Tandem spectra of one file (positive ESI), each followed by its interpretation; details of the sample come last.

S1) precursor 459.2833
89.059 (664) [C4H9O2+] 133.086 (999) [C6H13O3+] 149.060 (71) [C9H9O2+] 177.112 (198) [C8H17O4+] 231.056 (74) 233.075 (118) 249.066 (87) 249.111 (76) [C14H17O4+] 251.130 (95) [C14H19O4+] 257.136 (97)
Annotation?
[M+H]+ of C20H42O11, probably decaethylene glycol, OCCOCCOCCOCCOCCOCCOCCOCCOCCOCCO. Confidence 0.83. It comes off at 3.1 min.
Ranked candidates for C20H42O11 [M+H]+: 0.83 decaethylene glycol, OCCOCCOCCOCCOCCOCCOCCOCCOCCOCCO; 0.17 other

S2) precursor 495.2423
181.050 (96) 249.113 (27) 267.159 (89) 277.126 (31) 281.139 (57) 283.152 (55) [C13H24NaO5+] 337.100 (29) 437.240 (170) 438.242 (34) 495.244 (999) [precursor]
Identity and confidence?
Tentative composition C20H40NaO12+. A better scan would help confirm this. Confidence 0.73. It comes off at 3.2 min.

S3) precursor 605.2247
181.048 (58) 249.114 (39) [C14H17O4+] 265.140 (50) [C13H22NaO4+] 291.122 (307) 292.131 (71) 293.137 (50) 337.107 (124) [C18H18NaO5+] 365.140 (277) 445.187 (63) 605.224 (999) [precursor]
Identity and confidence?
Tentative composition C28H38NaO13+. Confidence 0.51. It comes off at 3.2 min.
Ranked candidates for C28H38O13 [M+Na]+: 0.21 Lyoniresinol 9'-glucoside, COc1cc(C2c3c(cc(OC)c(O)c3OC)CC(CO)C2COC2OC(CO)C(O)C(O)C2O)cc(OC)c1O; 0.79 other

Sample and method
Organism or sample type: Homo sapiens
MS platform: maXis
Preparation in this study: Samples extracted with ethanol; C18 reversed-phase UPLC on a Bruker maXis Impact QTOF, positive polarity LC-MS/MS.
Clinical group: healthy late preterm infant
Method: C18 RP-UPLC maXis Impact positive mode
Material: skin swab
MassIVE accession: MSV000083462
